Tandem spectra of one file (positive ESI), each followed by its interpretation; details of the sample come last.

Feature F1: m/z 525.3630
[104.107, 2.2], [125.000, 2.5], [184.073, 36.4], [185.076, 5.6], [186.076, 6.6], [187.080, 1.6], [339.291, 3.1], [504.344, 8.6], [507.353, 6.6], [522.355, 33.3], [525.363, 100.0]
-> Neutral losses: H2O to 507.353. Small ions: 104.107 C5H14NO+. Retention time: 112 s.

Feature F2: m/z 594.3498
[104.107, 2.6] C5H14NO+, [184.073, 4.0], [501.237, 11.9], [535.279, 35.6] C27H45NaO7P+ (C3H9N lost), [560.310, 40.9], [594.354, 100.0] C30H54NNaO7P+ (precursor)
-> Ion formula probably C30H54NNaO7P+. This ion alone may not settle the call. Retention time: 112 s.

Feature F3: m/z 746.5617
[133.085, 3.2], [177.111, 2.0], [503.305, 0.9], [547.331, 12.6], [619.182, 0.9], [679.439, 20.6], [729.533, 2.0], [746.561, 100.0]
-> Ion formula probably C37H80NO13+. Retention time: 113 s.

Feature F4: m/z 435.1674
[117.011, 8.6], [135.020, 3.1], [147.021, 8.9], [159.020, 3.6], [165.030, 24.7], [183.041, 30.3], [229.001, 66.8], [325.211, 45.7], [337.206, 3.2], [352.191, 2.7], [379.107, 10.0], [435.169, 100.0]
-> Likely formula C19H32O7P2 ([M+H]+, ion C19H33O7P2+). Retention time: 117 s.

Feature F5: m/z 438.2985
[89.061, 6.0], [133.086, 13.1], [177.112, 3.5], [195.124, 2.0], [239.149, 45.8], [266.284, 31.0] C18H36N+ (C3H9O6P lost), [284.293, 13.1] C18H38NO+ (C3H7O5P lost), [364.261, 2.9] C18H39NO4P+ (C3H6O2 lost), [420.287, 10.5] C21H43NO5P+ (H2O lost), [421.351, 15.3], [438.297, 100.0] C21H45NO6P+ (precursor)
-> Ion formula probably C21H45NO6P+. Retention time: 121 s.

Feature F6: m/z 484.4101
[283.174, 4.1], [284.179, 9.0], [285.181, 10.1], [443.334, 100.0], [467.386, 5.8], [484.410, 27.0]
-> Ion formula probably C25H56NO7+. The selected precursor is its M+2 isotope peak. Retention time: 127 s.

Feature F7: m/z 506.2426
[147.020, 8.1] C5H8O3P+, [321.029, 33.3] C11H15O7P2+ (C12H27N lost), [377.092, 98.3] C15H23O7P2+ (C8H19N lost), [433.154, 68.0] C19H31O7P2+ (C4H11N lost), [489.217, 100.0] C23H39O7P2+ (NH3 lost), [506.243, 18.6] C23H42NO7P2+ (precursor)
-> Likely formula C23H38O7P2 ([M+NH4]+, ion C23H42NO7P2+). Retention time: 127 s.
Structure candidates for C23H38O7P2 [M+NH4]+, most likely first: CC(C)(C)c1cc(C(C)(C)C)c(OP2OCC3(CO2)COP(=O)(O)OC3)c(C(C)(C)C)c1 (in silico) (18%) | not listed (82%)

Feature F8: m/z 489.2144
[147.019, 13.5], [165.031, 4.9] C5H10O4P+, [283.175, 27.1], [321.028, 38.5] C11H15O7P2+ (C12H24 lost), [377.092, 100.0] C15H23O7P2+ (C8H16 lost), [433.154, 46.4] C19H31O7P2+ (C4H8 lost), [465.378, 9.6], [482.363, 4.2], [482.405, 38.8], [489.217, 57.0] C23H39O7P2+ (precursor)
-> Ion formula probably C23H39O7P2+. This ion alone may not settle the call. Retention time: 129 s.

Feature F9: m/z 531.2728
[119.086, 61.8] C9H11+, [133.065, 11.4] C9H9O+, [235.147, 2.6] C18H19+, [263.128, 4.5] C15H19O4+, [307.118, 4.0] C16H19O6+, [397.202, 7.0] C24H29O5+ (C9H10O lost), [411.181, 6.0] C24H27O6+ (C9H12 lost), [471.286, 7.2], [510.357, 3.8], [531.275, 100.0] C33H39O6+ (precursor)
-> Ion formula probably C33H39O6+. This ion alone may not settle the call. Retention time: 129 s.

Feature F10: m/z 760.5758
[89.060, 0.6] C4H9O2+, [133.086, 3.0] C6H13O3+, [177.112, 2.2] C8H17O4+, [221.139, 0.6] C10H21O5+, [230.248, 0.6] C14H32NO+, [503.306, 0.7] C22H47O12+, [531.271, 0.6], [547.331, 12.3] C24H51O13+, [559.169, 0.8], [618.181, 4.4], [618.377, 11.1], [743.549, 1.6] C38H79O13+ (NH3 lost), [758.139, 0.8], [760.577, 100.0] C38H82NO13+ (precursor)
-> Ion formula probably C38H82NO13+. Retention time: 130 s.
Structure candidates for C38H78O13 [M+NH4]+, most likely first: CCCCCCCCCCCCCCOCCOCCOCCOCCOCCOCCOCCOCCOCCOCCOCCOCCO (17%) | not listed (83%)

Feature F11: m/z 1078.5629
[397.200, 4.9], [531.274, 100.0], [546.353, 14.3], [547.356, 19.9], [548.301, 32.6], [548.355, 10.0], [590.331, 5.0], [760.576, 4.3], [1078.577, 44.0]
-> Ion formula probably C66H80NO12+. This ion alone may not settle the call. Much of the strong signal is not assigned to this ion. Retention time: 131 s.

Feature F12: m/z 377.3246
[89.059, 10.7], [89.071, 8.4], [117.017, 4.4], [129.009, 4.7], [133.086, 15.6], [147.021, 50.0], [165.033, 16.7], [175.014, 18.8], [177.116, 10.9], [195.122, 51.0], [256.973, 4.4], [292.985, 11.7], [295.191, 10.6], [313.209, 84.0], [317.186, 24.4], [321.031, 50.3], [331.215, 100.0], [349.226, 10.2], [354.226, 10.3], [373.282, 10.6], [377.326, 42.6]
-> Likely formula C21H44O5 ([M+H]+, ion C21H45O5+). Retention time: 131 s.

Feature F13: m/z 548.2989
[119.086, 53.8] C9H11+, [133.065, 14.6] C9H9O+, [263.129, 20.9] C15H19O4+, [307.118, 7.1] C16H19O6+, [397.202, 19.4] C24H29O5+ (C9H13NO lost), [411.181, 10.1] C24H27O6+ (C9H15N lost), [489.290, 10.4] C31H39NO4+•, [531.274, 100.0] C33H39O6+ (NH3 lost), [536.370, 4.0]
-> Likely formula C33H38O6 ([M+NH4]+, ion C33H42NO6+). Retention time: 132 s.

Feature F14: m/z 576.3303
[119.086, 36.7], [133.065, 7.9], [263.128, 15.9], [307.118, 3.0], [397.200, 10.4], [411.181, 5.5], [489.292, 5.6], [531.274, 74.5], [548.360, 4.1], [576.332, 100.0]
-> Neutral losses: C2H7N to 531.274. Small ions: 119.086 C9H11+. Ranked ion formulas (unconfirmed): C28H51NO9P+, score 0.30. Retention time: 132 s.

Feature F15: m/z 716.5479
[89.060, 1.1] C4H9O2+, [119.086, 0.8] C9H11+, [133.085, 4.6] C6H13O3+, [177.112, 2.9] C8H17O4+, [221.136, 0.7], [263.129, 1.9] C15H19O4+, [397.201, 1.9], [411.180, 0.8], [459.278, 0.7] C20H43O11+, [503.306, 16.3] C22H47O12+, [531.275, 11.0], [576.331, 14.1], [699.529, 1.8] C36H75O12+ (NH3 lost), [716.552, 100.0] C36H78NO12+ (precursor)
-> Likely formula C36H74O12 ([M+NH4]+, ion C36H78NO12+). Retention time: 133 s.
Structure candidates for C36H74O12 [M+NH4]+, most likely first: CCCCCCCCCCCCCCOCCOCCOCCOCCOCCOCCOCCOCCOCCOCCOCCO (33%) | CCCCCCCCCCCCC(C)OCCOCCOCCOCCOCCOCCOCCOCCOCCOCCOCCO (in silico) (3%) | not listed (64%)

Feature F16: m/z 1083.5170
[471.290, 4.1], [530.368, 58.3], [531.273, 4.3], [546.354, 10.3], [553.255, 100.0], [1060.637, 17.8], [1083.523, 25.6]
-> Ion formula probably C66H76NaO12+. This ion alone may not settle the call. Much of the strong signal is not assigned to this ion. Retention time: 133 s.

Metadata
Organism: Mus musculus
Time: 10 months
Treatment: maternal Mediterranean diet plus BPA
Material: plasma
Title: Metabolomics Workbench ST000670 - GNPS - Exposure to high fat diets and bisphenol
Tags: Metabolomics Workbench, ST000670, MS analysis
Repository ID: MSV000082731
